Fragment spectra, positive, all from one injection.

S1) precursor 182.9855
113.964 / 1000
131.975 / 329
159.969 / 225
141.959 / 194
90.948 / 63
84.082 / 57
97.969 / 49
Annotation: Likely inorganic or metal-containing ion. Elutes at 0.9 min.

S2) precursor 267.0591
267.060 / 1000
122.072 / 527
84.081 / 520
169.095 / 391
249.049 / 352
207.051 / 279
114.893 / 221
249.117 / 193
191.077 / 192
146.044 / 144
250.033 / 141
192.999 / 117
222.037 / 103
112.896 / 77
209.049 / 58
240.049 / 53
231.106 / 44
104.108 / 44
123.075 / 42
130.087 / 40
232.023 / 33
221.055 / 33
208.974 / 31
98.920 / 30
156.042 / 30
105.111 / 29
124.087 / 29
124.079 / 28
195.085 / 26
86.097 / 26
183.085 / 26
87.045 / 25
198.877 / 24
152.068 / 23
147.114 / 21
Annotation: Ion formula probably C9H12N2NaO6+. Elutes at 0.4 min.
Fragment ions: 84.081 C5H10N+; 87.045 C4H7O2+; 130.087 C6H12NO2+; 146.044 C3H9NNaO4+; 152.068 C6H11NNaO2+; 156.042 C8H7NNaO+; 192.999 C6H4NNaO5+•; 207.051 C8H10NNaO4+•; 221.055 C8H10N2NaO4+ loss of CH2O2; 222.037 C8H9NNaO5+ loss of CH3NO; 240.049 C8H11NNaO6+ loss of HCN; 249.049 C9H10N2NaO5+ loss of H2O; 250.033 C9H9NNaO6+ loss of NH3; 267.060 C9H12N2NaO6+ (precursor)

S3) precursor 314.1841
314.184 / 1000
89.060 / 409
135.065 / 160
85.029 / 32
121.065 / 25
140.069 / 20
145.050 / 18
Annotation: Low-mass fragments fit 121.065 C8H9O+, 89.060 C4H9O2+, 85.029 C4H5O2+. Commonly read as 89.060 (polyethylene glycol unit), though other structures fit. Elutes at 0.8 min.

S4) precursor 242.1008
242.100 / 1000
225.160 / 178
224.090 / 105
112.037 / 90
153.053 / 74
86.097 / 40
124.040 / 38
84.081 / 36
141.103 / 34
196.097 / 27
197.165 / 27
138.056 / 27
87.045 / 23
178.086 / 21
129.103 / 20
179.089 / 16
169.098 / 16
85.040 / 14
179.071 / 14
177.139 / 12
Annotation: Likely pantothenic acid, CC(C)(CO)C(O)C(=O)NCCC(=O)O (C9H17NO5, [M+Na]+). Likely class: Organooxygen compounds. Elutes at 1.0 min.
Chance of each structure for C9H17NO5 [M+Na]+: pantothenic acid, CC(C)(CO)C(O)C(=O)NCCC(=O)O 0.74; 3-[(2,4-dihydroxy-4-methylpentanoyl)amino]propanoic acid, CC(C)(O)CC(O)C(=O)NCCC(=O)O 0.06; CC(C)(CO)C(O)C(=O)OCCC(N)=O 0.05; something else 0.15
Fragment ions: 84.081 C5H10N+; 86.097 C5H12N+; 87.045 C4H7O2+; 112.037 C3H7NNaO2+; 124.040 C6H6NO2+; 138.056 C7H8NO2+; 153.053 C6H10NaO3+ loss of C3H7NO2; 224.090 C9H15NNaO4+ loss of H2O; 242.100 C9H17NNaO5+ (precursor)

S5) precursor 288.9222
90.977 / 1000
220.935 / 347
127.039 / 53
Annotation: Likely inorganic or metal-containing ion. Elutes at 1.1 min.

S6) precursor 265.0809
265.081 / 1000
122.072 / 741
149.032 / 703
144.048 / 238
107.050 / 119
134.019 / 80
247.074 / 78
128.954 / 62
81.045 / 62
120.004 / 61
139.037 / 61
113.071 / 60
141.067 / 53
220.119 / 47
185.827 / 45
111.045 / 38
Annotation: [M+Na]+ of C10H14N2O5; best candidate, uncertain: Thymidine, Cc1cn(C2CC(O)C(CO)O2)c(=O)[nH]c1=O. Likely class: Pyrimidine nucleosides. Elutes at 1.1 min.
Chance of each structure for C10H14N2O5 [M+Na]+: Thymidine, Cc1cn(C2CC(O)C(CO)O2)c(=O)[nH]c1=O 0.66; Cc1cn(C2OCC(O)C2CO)c(=O)nc1O 0.04; something else 0.30
Fragment ions: 81.045 C4H5N2+; 107.050 C7H7O+; 111.045 C6H7O2+; 113.071 C5H9N2O+; 139.037 C5H8NaO3+; 141.067 C6H9N2O2+; 149.032 C5H6N2NaO2+; 265.081 C10H14N2NaO5+ (precursor)

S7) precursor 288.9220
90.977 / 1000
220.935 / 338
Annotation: Likely inorganic or metal-containing ion. Elutes at 3.5 min.

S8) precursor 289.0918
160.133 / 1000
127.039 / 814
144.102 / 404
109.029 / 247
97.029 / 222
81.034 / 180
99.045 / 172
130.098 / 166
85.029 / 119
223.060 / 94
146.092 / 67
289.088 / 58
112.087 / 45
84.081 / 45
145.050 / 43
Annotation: The ion is C12H17O8+. Elutes at 0.5 min.
Fragment ions: 81.034 C5H5O+; 85.029 C4H5O2+; 97.029 C5H5O2+; 99.045 C5H7O2+; 109.029 C6H5O2+; 127.039 C6H7O3+; 145.050 C6H9O4+; 223.060 C11H11O5+ loss of CH6O3

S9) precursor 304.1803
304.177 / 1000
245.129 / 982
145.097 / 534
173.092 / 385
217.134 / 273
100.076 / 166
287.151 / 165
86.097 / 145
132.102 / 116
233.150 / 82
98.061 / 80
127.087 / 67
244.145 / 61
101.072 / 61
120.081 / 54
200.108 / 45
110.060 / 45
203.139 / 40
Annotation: Low-mass fragments fit 145.097 C6H13N2O2+, 127.087 C6H11N2O+, 120.081 C8H10N+, 101.072 C4H9N2O+, 100.076 C5H10NO+, 98.061 C5H8NO+, 86.097 C5H12N+. Elutes at 2.5 min.

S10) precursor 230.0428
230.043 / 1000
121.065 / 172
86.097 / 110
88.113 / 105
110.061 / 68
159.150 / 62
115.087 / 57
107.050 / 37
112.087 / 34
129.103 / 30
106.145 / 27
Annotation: The ion is C10H9NNaO4+. Another ion of the same compound would help confirm this. Elutes at 3.1 min.

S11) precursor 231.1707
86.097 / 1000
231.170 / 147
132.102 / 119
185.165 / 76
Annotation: [M+H]+ of C11H22N2O3; a weak lead is H-Ile-Val-OH, CCC(C)C(N)C(=O)NC(C(=O)O)C(C)C or something close to it. Likely class: Carboxylic acids and derivatives. Elutes at 1.9 min.
Chance of each structure for C11H22N2O3 [M+H]+: H-Ile-Val-OH, CCC(C)C(N)C(=O)NC(C(=O)O)C(C)C 0.51; Leucylvaline, CC(C)CC(N)C(=O)NC(C(=O)O)C(C)C 0.06; something else 0.43
Fragment ions: 86.097 C5H12N+; 132.102 C6H14NO2+ loss of C5H9NO; 185.165 C10H21N2O+ loss of CH2O2; 231.170 C11H23N2O3+ (precursor)

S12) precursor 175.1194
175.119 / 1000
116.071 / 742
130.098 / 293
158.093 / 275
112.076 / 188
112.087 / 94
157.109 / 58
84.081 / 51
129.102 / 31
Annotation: Likely Arginine, NC(N)=NCCCC(N)C(=O)O (C6H14N4O2, [M+H]+). Likely class: Carboxylic acids and derivatives. Elutes at 0.5 min.
Chance of each structure for C6H14N4O2 [M+H]+: Arginine, NC(N)=NCCCC(N)C(=O)O 0.87; something else 0.13
Fragment ions: 84.081 C5H10N+ loss of CH5N3O2; 112.087 C5H10N3+ loss of CH5NO2; 116.071 C5H10NO2+ from *CCCC(N)C(=O)O; 130.098 C5H12N3O+ loss of CH3NO; 157.109 C6H13N4O+ loss of H2O; 158.093 C6H12N3O2+ loss of NH3; 175.119 C6H15N4O2+ (precursor)

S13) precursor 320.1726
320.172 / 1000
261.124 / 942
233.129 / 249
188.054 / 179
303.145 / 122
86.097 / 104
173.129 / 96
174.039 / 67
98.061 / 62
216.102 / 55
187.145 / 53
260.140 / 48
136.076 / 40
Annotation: [M+H]+ of C15H21N5O3; a weak lead is N=C(N)NCCCC1NC(=O)C(Cc2ccc(O)cc2)NC1=O or something close to it. Elutes at 0.8 min.
Chance of each structure for C15H21N5O3 [M+H]+: N=C(N)NCCCC1NC(=O)C(Cc2ccc(O)cc2)NC1=O 0.67; something else 0.33
Fragment ions: 86.097 C5H12N+; 98.061 C5H8NO+; 136.076 C8H10NO+; 173.129 C8H17N2O2+; 187.145 C9H19N2O2+; 216.102 C13H14NO2+; 233.129 C13H17N2O2+ loss of C2H5N3O; 260.140 C14H18N3O2+ loss of CH4N2O; 261.124 C14H17N2O3+ loss of CH5N3; 303.145 C15H19N4O3+ loss of NH3; 320.172 C15H22N5O3+ (precursor)

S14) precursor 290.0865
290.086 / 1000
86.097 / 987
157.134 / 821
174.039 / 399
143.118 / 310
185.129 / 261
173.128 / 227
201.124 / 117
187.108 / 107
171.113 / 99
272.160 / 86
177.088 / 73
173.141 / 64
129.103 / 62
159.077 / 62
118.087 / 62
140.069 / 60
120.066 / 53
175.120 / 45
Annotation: The ion is C10H13N5NaO4+. A better scan would help confirm this. Elutes at 0.6 min.

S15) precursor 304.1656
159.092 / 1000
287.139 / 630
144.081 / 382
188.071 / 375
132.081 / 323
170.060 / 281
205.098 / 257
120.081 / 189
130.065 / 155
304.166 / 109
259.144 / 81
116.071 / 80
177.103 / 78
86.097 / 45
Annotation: [M+H]+ of C16H21N3O3; probably tryptophylvaline, CC(C)C(NC(=O)C(N)Cc1c[nH]c2ccccc12)C(=O)O or a near isomer. Likely class: Carboxylic acids and derivatives. Elutes at 3.6 min.
Chance of each structure for C16H21N3O3 [M+H]+: tryptophylvaline, CC(C)C(NC(=O)C(N)Cc1c[nH]c2ccccc12)C(=O)O 0.73; something else 0.27
Fragment ions: 86.097 C5H12N+; 116.071 C5H10NO2+; 120.081 C8H10N+; 130.065 C9H8N+; 132.081 C9H10N+; 144.081 C10H10N+; 159.092 C10H11N2+; 170.060 C11H8NO+; 177.103 C10H13N2O+; 188.071 C11H10NO2+; 205.098 C11H13N2O2+ loss of C5H9NO; 287.139 C16H19N2O3+ loss of NH3; 304.166 C16H22N3O3+ (precursor)

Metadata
Organism: Mus musculus
Acquired on: Q Exactive
Material: feces
Health: healthy
Method: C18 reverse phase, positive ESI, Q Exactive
Extract: methanol-water (4:1)
Project: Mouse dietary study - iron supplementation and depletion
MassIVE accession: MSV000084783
